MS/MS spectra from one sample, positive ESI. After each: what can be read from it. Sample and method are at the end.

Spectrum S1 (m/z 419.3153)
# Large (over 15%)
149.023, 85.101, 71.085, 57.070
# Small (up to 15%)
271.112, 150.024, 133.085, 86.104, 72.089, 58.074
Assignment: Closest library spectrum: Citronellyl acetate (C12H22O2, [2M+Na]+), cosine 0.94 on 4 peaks; too weak to name it. Formula candidates: C26H43O4+, score 0.83. Top candidate: [M+H]+ of C26H42O4. Assuming C26H43O4+: fragment formulas: 149.023 C8H5O3+, 85.101 C6H13+, 71.085 C5H11+, 57.070 C4H9+. Eluted at 612 s.

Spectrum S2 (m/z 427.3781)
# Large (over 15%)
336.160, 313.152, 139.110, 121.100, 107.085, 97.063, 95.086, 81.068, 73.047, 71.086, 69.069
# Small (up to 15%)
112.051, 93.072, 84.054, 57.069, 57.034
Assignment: Likely formula C26H50O4 ([M+H]+, ion C26H51O4+). Eluted at 610 s.
Peaks: 121.100 = C9H13+ | 107.085 = C8H11+ | 95.086 = C7H11+ | 71.086 = C5H11+ | 69.069 = C5H9+ | 57.034 = C3H5O+
Structure candidates for C26H50O4 [M+H]+, most likely first: Dioctyl sebacate, CCCCCCCCOC(=O)CCCCCCCCC(=O)OCCCCCCCC, p=39% | 1-[(2R)-2,3-dihydroxypropoxy]tricos-4-en-6-one, CCCCCCCCCCCCCCCCCC(=O)C=CCCCOCC(O)CO, p=7% | other, p=54%

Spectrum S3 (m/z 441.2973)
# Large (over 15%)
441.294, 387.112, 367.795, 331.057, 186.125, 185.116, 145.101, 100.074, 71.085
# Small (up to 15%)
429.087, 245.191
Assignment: By mass alone: 145.101 C11H13+, 71.085 C5H11+. Eluted at 611 s.

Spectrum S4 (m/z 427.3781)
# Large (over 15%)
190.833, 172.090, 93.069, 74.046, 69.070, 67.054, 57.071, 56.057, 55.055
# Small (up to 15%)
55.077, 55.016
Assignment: Tentative composition C26H51O4+. Eluted at 611 s.
Peaks: 69.070 = C5H9+ | 67.054 = C5H7+ | 57.071 = C4H9+ | 55.055 = C4H7+
Structure candidates for C26H50O4 [M+H]+, most likely first: 2-dodecanoyloxyethyl dodecanoate, CCCCCCCCCCCC(=O)OCCOC(=O)CCCCCCCCCCC, p=39% | other, p=61%

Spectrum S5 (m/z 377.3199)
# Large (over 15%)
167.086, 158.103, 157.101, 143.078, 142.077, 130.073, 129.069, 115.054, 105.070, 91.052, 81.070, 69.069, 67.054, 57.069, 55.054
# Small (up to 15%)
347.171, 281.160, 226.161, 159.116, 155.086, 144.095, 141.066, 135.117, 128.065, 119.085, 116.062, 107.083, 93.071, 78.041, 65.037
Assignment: Tentative composition C28H41+. Eluted at 612 s.
Peaks: 167.086 = C13H11+ | 157.101 = C12H13+ | 155.086 = C12H11+ | 142.077 = C11H10+• | 135.117 = C10H15+ | 129.069 = C10H9+ | 119.085 = C9H11+ | 115.054 = C9H7+ | 105.070 = C8H9+ | 93.071 = C7H9+ | 81.070 = C6H9+ | 69.069 = C5H9+ | 67.054 = C5H7+ | 55.054 = C4H7+

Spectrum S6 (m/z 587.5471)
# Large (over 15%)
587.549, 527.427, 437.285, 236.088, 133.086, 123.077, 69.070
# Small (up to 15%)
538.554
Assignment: Tentative composition C36H72N2NaO2+. Another ion of the same compound would help confirm this. Eluted at 611 s.
Peaks: 587.549 = precursor | 538.554 = C35H72NO2+ loss of CNNa | 123.077 = C6H12NaO+ | 69.070 = C5H9+

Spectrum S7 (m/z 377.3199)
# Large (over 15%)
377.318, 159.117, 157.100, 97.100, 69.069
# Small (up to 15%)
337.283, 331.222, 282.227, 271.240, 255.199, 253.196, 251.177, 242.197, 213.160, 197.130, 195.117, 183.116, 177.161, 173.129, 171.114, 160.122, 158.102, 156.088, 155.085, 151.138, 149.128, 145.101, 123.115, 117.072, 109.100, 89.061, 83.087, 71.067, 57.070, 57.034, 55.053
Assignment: Ion formula C28H41+; adduct and structure open. A better scan would help confirm this. Eluted at 613 s.

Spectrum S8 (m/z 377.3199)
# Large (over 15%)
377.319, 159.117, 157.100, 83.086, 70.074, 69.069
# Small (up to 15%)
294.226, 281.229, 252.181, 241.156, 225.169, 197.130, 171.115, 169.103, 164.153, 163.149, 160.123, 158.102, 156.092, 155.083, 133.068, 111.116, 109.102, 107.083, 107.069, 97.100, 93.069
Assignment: Ion formula C28H41+; adduct and structure open. A better scan would help confirm this. Eluted at 612 s.
Peaks: 377.319 = precursor | 163.149 = C12H19+ | 159.117 = C12H15+ | 111.116 = C8H15+ | 109.102 = C8H13+ | 83.086 = C6H11+ | 69.069 = C5H9+

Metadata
Species: Tunicata
Acquired on: 6545 Q-TOF LC/MS
Preparation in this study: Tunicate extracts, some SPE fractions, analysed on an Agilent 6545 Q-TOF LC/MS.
Method: Agilent 6545 Q-TOF LC/MS
Material: tunicate
Data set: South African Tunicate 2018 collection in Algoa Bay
